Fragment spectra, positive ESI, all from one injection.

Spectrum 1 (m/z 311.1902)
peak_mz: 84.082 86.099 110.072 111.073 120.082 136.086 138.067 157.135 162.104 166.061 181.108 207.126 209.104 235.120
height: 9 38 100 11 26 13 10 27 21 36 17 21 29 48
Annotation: Low-mass fragments fit 157.135 C8H17N2O+, 84.082 C5H10N+. Retention time: 179 s.

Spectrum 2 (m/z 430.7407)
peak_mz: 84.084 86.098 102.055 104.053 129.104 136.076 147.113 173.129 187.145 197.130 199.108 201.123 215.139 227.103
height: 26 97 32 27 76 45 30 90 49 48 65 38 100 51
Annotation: Low-mass fragments fit 147.113 C6H15N2O2+, 102.055 C4H8NO2+. Retention time: 180 s.

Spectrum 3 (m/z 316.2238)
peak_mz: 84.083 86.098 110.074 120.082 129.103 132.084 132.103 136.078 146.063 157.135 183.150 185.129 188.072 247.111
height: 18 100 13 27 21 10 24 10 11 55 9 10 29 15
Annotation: Tentative composition C15H30N3O4+. This scan alone may not settle the call. Much of the strong signal is not assigned to this ion. Retention time: 181 s.

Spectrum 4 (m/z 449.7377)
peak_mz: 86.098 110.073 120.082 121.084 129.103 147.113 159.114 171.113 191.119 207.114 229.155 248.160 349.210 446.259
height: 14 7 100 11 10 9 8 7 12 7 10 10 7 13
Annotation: Low-mass fragments fit 147.113 C6H15N2O2+, 86.098 C5H12N+. Retention time: 183 s.

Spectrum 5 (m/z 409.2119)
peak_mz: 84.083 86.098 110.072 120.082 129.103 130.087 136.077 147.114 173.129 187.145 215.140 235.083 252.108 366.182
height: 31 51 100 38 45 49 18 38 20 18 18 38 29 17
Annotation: Unknown. Retention time: 183 s.

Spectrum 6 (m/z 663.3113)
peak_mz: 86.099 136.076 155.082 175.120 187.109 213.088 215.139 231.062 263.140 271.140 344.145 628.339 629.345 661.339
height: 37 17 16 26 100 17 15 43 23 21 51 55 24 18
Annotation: No annotation. Retention time: 184 s.

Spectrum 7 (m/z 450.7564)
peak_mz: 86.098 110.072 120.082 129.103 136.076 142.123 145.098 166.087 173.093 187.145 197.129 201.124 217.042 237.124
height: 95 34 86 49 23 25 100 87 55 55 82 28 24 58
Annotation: Low-mass fragments fit 145.098 C6H13N2O2+. Retention time: 187 s.

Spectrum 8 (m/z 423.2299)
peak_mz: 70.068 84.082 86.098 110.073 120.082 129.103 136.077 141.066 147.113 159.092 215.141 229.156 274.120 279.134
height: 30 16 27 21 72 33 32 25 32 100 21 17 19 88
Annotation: Low-mass fragments fit 159.092 C10H11N2+, 147.113 C6H15N2O2+, 141.066 C6H9N2O2+. Retention time: 188 s.

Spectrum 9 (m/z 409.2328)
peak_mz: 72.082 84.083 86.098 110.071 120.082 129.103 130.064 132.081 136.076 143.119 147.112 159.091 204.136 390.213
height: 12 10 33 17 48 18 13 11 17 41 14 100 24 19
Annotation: Low-mass fragments fit 147.112 C6H15N2O2+, 143.119 C7H15N2O+, 110.071 C5H8N3+, 72.082 C4H10N+. Retention time: 189 s.

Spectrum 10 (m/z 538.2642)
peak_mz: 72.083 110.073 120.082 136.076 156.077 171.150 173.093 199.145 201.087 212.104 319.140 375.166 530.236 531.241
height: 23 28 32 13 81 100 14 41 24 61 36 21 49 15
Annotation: Unknown. Retention time: 190 s.

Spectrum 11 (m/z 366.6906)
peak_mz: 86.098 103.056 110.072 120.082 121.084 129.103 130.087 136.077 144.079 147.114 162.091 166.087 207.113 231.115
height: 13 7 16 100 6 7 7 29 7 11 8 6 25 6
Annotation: Low-mass fragments fit 103.056 C8H7+. Retention time: 191 s.

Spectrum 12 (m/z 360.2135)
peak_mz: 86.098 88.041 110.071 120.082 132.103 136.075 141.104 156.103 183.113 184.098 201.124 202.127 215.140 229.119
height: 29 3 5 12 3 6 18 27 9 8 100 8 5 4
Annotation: Tentatively Asp-Leu-Ile, CCC(C)C(NC(=O)C(CC(C)C)NC(=O)C(N)CC(=O)O)C(=O)O or a related isomer (C16H29N3O6, [M+H]+). Likely class: Polypeptides. Retention time: 191 s.
Chance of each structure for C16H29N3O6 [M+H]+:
0.11 Asp-Ile-Ile, CCC(C)C(NC(=O)C(NC(=O)C(N)CC(=O)O)C(C)CC)C(=O)O
0.08 Asp-Leu-Ile, CCC(C)C(NC(=O)C(CC(C)C)NC(=O)C(N)CC(=O)O)C(=O)O
0.07 Asp-Leu-Leu, CC(C)CC(NC(=O)C(CC(C)C)NC(=O)C(N)CC(=O)O)C(=O)O
0.07 Asp-Ile-Leu, CCC(C)C(NC(=O)C(N)CC(=O)O)C(=O)NC(CC(C)C)C(=O)O
0.67 none of these

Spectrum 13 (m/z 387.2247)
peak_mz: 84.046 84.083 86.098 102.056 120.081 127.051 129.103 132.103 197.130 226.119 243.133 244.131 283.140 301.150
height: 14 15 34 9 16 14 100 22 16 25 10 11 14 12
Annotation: Low-mass fragments fit 132.103 C6H14NO2+, 102.056 C4H8NO2+, 84.046 C4H6NO+. Retention time: 193 s.

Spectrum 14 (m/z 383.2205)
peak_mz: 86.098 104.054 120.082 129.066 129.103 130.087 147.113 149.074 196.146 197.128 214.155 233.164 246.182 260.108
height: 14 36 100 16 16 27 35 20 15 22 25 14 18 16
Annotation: Low-mass fragments fit 147.113 C6H15N2O2+, 130.087 C6H12NO2+, 129.066 C5H9N2O2+. Retention time: 195 s.

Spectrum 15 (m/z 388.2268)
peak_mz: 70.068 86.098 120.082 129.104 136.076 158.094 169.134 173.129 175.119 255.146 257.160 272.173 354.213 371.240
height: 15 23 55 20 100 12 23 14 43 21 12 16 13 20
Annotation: Unassigned. Retention time: 195 s.

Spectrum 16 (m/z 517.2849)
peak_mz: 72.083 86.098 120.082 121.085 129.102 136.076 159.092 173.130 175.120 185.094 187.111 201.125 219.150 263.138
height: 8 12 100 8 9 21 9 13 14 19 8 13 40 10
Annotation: Low-mass fragments fit 159.092 C10H11N2+, 86.098 C5H12N+. Retention time: 197 s.

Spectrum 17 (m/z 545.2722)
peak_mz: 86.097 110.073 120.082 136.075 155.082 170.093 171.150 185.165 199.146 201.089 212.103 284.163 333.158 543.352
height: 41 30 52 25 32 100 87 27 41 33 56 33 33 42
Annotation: Low-mass fragments fit 86.097 C5H12N+. Retention time: 199 s.

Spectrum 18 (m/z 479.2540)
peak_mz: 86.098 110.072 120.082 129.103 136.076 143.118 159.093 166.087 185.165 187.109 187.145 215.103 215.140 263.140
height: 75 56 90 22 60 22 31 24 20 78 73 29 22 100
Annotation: No annotation. Retention time: 199 s.

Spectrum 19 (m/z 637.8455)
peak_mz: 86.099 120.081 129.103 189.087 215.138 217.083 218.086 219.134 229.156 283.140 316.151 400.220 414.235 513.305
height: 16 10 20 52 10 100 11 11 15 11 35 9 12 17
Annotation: Unassigned. Retention time: 202 s.

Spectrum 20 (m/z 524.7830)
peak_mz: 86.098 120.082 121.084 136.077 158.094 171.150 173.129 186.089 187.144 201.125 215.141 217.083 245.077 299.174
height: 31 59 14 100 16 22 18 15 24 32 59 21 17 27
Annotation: Low-mass fragments fit 86.098 C5H12N+. Retention time: 202 s.

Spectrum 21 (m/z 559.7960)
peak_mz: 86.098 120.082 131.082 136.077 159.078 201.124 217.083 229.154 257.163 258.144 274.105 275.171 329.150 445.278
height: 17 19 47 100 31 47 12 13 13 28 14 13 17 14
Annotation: Low-mass fragments fit 131.082 C5H11N2O2+. Retention time: 203 s.

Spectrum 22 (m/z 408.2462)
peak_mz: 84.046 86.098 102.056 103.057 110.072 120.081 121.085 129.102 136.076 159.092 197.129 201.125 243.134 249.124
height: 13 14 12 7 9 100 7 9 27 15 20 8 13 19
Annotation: Low-mass fragments fit 159.092 C10H11N2+, 102.056 C4H8NO2+, 86.098 C5H12N+. Retention time: 204 s.

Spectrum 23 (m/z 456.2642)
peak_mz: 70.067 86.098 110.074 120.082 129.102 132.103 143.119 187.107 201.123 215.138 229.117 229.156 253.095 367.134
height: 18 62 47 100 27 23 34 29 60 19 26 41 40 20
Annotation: Low-mass fragments fit 143.119 C7H15N2O+, 86.098 C5H12N+. Retention time: 204 s.

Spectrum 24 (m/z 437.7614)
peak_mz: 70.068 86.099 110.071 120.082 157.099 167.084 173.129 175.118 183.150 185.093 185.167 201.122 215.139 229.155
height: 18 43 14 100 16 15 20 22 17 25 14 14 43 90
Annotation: Low-mass fragments fit 110.071 C5H8N3+. Retention time: 205 s.

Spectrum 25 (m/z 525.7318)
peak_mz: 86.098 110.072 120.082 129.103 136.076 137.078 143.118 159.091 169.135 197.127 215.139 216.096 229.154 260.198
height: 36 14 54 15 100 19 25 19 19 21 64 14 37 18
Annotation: Low-mass fragments fit 169.135 C9H17N2O+, 86.098 C5H12N+. Retention time: 207 s.

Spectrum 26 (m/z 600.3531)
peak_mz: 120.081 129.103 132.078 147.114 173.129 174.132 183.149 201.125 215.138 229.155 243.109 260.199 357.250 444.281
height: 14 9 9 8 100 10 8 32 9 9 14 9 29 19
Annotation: No annotation. Retention time: 207 s.

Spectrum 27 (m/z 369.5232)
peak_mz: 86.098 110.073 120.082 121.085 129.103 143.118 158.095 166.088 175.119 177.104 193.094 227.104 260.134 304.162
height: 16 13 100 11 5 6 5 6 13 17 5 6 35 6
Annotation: Low-mass fragments fit 166.088 C9H12NO2+. Retention time: 208 s.

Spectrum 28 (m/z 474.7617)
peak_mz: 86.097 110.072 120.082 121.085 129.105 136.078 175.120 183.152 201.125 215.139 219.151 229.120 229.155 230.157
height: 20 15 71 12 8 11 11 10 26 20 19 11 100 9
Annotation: Low-mass fragments fit 86.097 C5H12N+. Retention time: 210 s.

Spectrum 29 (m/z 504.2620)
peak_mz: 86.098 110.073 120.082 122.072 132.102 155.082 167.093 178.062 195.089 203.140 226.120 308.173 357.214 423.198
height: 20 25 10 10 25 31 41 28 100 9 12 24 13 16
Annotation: No confident match or formula. Retention time: 213 s.

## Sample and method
Source: Mus musculus
Instrument: impact
Study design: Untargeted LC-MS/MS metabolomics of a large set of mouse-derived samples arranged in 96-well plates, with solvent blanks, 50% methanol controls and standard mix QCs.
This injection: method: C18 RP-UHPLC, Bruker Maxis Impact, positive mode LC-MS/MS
